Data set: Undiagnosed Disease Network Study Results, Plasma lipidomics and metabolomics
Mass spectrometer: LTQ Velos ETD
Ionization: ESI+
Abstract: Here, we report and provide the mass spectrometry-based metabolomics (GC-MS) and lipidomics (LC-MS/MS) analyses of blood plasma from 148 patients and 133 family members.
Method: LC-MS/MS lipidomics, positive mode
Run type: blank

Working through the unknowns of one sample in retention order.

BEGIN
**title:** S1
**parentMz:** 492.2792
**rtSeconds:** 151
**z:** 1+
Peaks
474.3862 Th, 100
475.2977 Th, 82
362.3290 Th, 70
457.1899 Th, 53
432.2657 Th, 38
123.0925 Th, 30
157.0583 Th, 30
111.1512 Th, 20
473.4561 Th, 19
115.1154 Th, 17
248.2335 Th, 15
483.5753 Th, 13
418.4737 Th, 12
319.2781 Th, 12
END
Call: Composition C23H42NO10+; not identified further. This scan alone may not settle the call.

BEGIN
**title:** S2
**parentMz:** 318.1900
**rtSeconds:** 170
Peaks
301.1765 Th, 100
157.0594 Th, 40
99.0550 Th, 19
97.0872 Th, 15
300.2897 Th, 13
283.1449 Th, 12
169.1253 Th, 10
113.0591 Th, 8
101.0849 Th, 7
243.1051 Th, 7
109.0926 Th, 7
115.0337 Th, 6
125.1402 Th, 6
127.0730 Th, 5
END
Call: Composition C15H28NO6+; not identified further. This scan alone may not settle the call. Much of the strong signal is not assigned to this ion.

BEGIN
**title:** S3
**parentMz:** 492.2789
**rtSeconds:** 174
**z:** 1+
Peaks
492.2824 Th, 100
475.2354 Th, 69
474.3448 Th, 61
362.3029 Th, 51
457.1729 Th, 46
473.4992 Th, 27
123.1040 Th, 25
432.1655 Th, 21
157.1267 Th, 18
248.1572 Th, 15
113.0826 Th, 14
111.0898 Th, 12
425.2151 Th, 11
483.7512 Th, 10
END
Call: Composition C23H42NO10+; not identified further. This scan alone may not settle the call.

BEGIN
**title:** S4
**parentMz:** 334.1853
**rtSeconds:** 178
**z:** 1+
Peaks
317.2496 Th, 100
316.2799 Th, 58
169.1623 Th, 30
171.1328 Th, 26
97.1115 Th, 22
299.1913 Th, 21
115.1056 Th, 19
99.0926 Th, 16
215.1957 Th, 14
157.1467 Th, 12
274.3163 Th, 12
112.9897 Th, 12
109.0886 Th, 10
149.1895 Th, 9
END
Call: Composition C15H28NO7+; not identified further. This scan alone may not settle the call. Much of the strong signal is not assigned to this ion.

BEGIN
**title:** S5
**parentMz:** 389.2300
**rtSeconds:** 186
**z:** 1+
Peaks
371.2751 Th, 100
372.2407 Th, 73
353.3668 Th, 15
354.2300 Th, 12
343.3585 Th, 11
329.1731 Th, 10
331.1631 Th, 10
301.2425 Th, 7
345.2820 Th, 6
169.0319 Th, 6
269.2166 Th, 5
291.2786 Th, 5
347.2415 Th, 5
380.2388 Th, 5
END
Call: Ion formula probably C21H34NaO5+. This scan alone may not settle the call. Much of the strong signal is not assigned to this ion.

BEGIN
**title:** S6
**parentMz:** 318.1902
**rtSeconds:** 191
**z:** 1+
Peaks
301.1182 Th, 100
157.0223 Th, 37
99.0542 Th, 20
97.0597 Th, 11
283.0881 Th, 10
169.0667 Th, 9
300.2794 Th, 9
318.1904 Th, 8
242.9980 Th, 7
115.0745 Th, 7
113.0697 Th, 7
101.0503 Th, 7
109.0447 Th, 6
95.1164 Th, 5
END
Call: Composition C15H28NO6+; not identified further. This scan alone may not settle the call. Much of the strong signal is not assigned to this ion.

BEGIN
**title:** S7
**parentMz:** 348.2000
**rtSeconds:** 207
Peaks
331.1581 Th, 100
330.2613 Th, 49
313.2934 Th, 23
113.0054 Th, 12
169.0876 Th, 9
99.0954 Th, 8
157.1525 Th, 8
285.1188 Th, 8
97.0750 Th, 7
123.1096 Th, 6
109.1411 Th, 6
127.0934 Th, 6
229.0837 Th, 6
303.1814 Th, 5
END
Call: Ion formula probably C16H30NO7+. This scan alone may not settle the call. Much of the strong signal is not assigned to this ion.

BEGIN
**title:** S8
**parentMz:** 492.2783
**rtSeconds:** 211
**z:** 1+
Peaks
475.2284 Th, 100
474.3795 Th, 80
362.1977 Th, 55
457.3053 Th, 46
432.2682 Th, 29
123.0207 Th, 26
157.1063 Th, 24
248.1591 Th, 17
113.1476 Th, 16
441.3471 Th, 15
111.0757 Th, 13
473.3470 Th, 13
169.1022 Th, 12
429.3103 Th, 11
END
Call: Ion formula probably C23H42NO10+. This scan alone may not settle the call.

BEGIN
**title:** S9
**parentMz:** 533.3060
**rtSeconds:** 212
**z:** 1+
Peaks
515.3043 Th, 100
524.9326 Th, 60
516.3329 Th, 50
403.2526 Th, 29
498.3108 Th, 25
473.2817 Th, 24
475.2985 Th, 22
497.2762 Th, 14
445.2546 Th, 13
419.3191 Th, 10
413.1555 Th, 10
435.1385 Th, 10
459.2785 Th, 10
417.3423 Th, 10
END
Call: Ion formula probably C25H45N2O10+. Another ion of the same compound would help confirm this.

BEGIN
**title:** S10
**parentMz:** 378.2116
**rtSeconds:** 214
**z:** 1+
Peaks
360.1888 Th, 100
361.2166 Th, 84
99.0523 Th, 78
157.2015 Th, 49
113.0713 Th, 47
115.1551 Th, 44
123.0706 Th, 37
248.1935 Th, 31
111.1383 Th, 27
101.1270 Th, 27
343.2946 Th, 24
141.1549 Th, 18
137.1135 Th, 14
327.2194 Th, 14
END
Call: Ion formula probably C17H32NO8+. This scan alone may not settle the call. Much of the strong signal is not assigned to this ion.

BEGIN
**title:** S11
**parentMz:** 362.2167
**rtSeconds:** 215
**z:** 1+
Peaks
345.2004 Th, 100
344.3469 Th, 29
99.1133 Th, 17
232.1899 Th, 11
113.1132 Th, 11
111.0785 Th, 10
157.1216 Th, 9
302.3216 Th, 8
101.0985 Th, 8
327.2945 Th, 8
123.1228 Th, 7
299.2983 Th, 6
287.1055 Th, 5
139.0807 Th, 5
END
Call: Composition C17H32NO7+; not identified further. This scan alone may not settle the call. Much of the strong signal is not assigned to this ion.

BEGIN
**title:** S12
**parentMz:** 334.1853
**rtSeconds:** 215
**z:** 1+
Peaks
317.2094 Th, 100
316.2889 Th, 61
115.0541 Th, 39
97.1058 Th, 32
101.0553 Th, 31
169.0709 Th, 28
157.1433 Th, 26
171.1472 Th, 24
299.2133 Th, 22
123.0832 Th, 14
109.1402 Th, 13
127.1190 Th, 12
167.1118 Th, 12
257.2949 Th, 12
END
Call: Composition C15H28NO7+; not identified further. This scan alone may not settle the call. Much of the strong signal is not assigned to this ion.

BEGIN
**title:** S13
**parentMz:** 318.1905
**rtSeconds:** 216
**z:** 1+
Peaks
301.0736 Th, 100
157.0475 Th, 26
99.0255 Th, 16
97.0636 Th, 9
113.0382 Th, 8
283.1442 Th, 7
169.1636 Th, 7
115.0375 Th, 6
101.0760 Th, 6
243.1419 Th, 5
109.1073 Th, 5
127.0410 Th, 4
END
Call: Composition C15H28NO6+; not identified further. This scan alone may not settle the call. Much of the strong signal is not assigned to this ion.

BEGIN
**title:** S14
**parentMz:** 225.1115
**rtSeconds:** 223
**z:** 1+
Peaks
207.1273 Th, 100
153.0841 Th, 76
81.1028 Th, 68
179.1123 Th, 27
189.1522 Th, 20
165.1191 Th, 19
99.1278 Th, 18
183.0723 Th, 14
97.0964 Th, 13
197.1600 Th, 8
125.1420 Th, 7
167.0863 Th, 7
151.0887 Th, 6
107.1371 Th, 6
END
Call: Composition C12H17O4+; not identified further. This scan alone may not settle the call. Much of the strong signal is not assigned to this ion.

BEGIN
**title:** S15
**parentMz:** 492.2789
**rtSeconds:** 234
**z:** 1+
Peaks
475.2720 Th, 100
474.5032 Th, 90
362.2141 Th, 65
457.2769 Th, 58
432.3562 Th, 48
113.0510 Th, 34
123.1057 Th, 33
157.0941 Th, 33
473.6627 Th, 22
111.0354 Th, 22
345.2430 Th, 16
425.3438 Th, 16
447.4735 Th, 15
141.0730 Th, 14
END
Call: Composition C23H42NO10+; not identified further. This scan alone may not settle the call.

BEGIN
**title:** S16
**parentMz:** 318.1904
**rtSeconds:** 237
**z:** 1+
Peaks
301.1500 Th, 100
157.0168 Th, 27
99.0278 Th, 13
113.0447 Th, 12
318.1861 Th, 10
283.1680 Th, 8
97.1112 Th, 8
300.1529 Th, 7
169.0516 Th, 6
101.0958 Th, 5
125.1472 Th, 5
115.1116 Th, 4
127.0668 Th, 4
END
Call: Composition C15H28NO6+; not identified further. This scan alone may not settle the call.

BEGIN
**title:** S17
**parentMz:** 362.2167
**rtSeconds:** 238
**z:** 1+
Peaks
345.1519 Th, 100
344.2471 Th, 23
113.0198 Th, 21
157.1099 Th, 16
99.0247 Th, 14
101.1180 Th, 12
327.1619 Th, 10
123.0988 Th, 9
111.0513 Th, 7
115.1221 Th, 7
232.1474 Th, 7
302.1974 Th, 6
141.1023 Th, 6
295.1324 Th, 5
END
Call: Composition C17H32NO7+; not identified further. This scan alone may not settle the call. Much of the strong signal is not assigned to this ion.

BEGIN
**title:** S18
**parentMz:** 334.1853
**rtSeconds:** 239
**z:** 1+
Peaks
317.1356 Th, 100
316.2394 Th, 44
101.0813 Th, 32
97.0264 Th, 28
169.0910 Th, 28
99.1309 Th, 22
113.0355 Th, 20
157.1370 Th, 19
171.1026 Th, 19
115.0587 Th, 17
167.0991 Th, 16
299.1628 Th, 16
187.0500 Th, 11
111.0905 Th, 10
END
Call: Composition C15H28NO7+; not identified further. This scan alone may not settle the call. Much of the strong signal is not assigned to this ion.

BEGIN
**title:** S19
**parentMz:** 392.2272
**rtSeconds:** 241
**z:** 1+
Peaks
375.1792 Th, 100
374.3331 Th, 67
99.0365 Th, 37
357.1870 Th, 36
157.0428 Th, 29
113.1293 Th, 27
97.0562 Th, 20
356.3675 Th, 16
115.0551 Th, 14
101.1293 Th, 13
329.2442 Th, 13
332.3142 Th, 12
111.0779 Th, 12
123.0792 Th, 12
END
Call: Ion formula probably C18H34NO8+. This scan alone may not settle the call.

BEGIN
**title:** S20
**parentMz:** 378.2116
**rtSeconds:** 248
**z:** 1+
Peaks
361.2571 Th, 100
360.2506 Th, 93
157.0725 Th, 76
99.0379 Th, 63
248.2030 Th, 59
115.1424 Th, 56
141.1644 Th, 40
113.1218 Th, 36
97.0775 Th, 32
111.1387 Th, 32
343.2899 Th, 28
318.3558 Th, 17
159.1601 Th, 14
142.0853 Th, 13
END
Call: Low-mass fragments fit 159.1601 C7H19N4+.

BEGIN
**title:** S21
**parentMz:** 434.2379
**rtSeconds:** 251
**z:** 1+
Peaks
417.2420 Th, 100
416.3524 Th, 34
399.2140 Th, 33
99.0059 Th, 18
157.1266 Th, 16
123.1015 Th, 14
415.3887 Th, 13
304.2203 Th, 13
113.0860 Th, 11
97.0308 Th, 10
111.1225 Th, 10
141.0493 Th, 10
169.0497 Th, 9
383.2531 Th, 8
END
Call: Ion formula probably C20H36NO9+. This scan alone may not settle the call. Much of the strong signal is not assigned to this ion.

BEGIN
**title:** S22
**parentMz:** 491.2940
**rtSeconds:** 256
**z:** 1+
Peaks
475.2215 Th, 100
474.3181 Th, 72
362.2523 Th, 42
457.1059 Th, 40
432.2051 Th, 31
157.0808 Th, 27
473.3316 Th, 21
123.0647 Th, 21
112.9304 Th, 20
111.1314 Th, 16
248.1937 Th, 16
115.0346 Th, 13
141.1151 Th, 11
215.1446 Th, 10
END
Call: Losses from the precursor: C5H7NO3 to 362.2523. Low-mass fragments fit 123.0647 C4H11O4+.

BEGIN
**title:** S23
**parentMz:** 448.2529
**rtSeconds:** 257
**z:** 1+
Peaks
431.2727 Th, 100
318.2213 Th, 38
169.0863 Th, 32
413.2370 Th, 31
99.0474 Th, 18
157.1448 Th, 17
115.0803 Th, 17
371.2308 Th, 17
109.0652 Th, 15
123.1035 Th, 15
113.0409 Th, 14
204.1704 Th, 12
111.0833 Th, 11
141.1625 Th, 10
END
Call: Low-mass fragments fit 157.1448 C7H17N4+.

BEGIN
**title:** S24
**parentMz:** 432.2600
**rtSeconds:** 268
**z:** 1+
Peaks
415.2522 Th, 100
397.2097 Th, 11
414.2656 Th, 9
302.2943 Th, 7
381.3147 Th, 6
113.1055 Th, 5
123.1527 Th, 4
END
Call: Ion formula probably C21H38NO8+. This scan alone may not settle the call. Much of the strong signal is not assigned to this ion.

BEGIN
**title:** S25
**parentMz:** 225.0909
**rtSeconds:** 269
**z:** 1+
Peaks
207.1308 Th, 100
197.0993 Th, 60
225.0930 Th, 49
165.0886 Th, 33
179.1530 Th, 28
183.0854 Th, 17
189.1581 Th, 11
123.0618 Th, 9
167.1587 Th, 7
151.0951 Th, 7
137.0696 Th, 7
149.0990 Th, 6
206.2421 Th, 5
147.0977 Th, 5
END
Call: Composition C15H13O2+; not identified further. This scan alone may not settle the call. Much of the strong signal is not assigned to this ion.

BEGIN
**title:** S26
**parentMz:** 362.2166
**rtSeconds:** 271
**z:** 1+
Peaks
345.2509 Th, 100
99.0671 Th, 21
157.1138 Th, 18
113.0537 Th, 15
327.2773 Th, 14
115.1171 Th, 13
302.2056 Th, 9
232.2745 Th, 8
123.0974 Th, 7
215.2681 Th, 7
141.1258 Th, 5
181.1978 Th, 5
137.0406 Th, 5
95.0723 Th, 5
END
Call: Composition C17H32NO7+; not identified further. This scan alone may not settle the call. Much of the strong signal is not assigned to this ion.

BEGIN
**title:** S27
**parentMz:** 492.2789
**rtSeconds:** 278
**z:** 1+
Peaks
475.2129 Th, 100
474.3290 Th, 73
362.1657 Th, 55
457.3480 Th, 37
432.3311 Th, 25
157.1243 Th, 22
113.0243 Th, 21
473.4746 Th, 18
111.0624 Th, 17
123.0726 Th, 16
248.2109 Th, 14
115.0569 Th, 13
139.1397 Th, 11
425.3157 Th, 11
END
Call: Composition C23H42NO10+; not identified further. This scan alone may not settle the call.

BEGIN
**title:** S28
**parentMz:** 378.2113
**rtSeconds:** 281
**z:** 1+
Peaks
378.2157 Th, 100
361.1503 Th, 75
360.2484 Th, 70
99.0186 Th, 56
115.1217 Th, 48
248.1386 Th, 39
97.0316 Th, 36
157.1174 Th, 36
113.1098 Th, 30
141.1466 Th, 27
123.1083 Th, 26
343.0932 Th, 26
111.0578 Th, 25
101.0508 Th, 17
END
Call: Low-mass fragments fit 99.0186 C3H3N2O2+.

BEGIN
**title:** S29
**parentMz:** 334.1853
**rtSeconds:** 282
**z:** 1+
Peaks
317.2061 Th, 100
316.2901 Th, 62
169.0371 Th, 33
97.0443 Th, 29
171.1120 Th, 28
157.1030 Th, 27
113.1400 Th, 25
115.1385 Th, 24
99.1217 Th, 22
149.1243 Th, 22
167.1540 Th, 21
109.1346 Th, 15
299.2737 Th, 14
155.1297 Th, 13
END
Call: Composition C15H28NO7+; not identified further. This scan alone may not settle the call. Much of the strong signal is not assigned to this ion.
